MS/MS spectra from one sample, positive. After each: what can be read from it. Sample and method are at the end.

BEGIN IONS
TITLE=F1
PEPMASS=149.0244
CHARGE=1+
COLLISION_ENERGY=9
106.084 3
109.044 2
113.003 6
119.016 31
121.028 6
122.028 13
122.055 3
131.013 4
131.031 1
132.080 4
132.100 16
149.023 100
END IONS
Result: Precursor loses H2O to 131.013, 2 H2O to 113.003. Formula: undetermined. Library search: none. Retention time: 8.9 min.

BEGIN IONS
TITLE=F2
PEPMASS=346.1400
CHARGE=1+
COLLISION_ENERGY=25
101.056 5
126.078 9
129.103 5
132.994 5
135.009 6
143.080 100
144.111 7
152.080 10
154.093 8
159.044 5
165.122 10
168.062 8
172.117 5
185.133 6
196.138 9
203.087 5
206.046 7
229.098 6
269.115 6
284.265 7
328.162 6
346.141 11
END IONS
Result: Low-mass fragments fit 152.080 C7H10N3O+, 143.080 C6H11N2O2+. Formula: undetermined. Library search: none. Retention time: 9.8 min.

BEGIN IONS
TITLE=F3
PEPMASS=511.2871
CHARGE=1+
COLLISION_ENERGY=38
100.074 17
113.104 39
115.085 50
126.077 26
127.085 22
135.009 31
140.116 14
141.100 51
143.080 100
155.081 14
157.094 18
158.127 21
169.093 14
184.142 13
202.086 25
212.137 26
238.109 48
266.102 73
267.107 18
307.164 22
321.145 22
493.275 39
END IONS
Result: Precursor loses H2O to 493.275. Low-mass fragments fit 158.127 C7H16N3O+, 143.080 C6H11N2O2+, 141.100 C7H13N2O+, 127.085 C6H11N2O+, 115.085 C5H11N2O+, 100.074 C5H10NO+. Formula: undetermined. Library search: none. Retention time: 6.7 min.

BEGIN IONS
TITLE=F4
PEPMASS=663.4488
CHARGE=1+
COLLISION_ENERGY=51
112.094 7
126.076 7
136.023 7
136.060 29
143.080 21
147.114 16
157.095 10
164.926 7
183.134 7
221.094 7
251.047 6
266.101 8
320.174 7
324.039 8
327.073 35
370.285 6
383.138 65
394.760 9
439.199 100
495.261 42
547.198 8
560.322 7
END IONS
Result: Composition C42H64O4P+; not identified further. Retention time: 7.8 min.

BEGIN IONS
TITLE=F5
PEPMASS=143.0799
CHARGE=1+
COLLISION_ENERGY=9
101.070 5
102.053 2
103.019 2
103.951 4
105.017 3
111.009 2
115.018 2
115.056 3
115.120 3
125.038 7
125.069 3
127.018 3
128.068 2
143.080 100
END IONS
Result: Precursor loses H2O to 125.069. Formula: undetermined. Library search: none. Retention time: 13.5 min.

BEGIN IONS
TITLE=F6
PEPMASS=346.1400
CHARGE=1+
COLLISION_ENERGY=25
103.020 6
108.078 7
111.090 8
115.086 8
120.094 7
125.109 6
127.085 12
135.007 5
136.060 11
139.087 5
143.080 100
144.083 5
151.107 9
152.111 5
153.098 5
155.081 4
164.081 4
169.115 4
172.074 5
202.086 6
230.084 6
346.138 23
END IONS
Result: Low-mass fragments fit 143.080 C6H11N2O2+, 136.060 C5H6N5+, 127.085 C6H11N2O+, 115.086 C5H11N2O+, 111.090 C6H11N2+. Formula: undetermined. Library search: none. Retention time: 15.9 min.

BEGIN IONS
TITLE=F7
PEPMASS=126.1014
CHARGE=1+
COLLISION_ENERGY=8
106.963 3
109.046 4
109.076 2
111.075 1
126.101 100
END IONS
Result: Best ion formula, uncertain: C6H12N3+. Retention time: 9.8 min.

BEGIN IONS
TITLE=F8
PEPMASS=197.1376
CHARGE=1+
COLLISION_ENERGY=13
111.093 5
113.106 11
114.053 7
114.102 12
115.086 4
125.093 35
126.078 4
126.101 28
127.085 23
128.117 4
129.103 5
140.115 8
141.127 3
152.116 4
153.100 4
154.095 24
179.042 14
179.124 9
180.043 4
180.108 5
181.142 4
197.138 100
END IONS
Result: Precursor loses CH3NO to 152.116. Low-mass fragments fit 128.117 C6H14N3+, 127.085 C6H11N2O+, 126.101 C6H12N3+, 115.086 C5H11N2O+, 114.102 C5H12N3+, 113.106 C6H13N2+. Formula: undetermined. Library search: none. Retention time: 6.2 min.

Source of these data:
Source: Homo sapiens
Acquired on: Agilent 6550 QTOF
Method: HILIC positive mode
Clinical group: unexplained infertility
Material: follicular fluid
Run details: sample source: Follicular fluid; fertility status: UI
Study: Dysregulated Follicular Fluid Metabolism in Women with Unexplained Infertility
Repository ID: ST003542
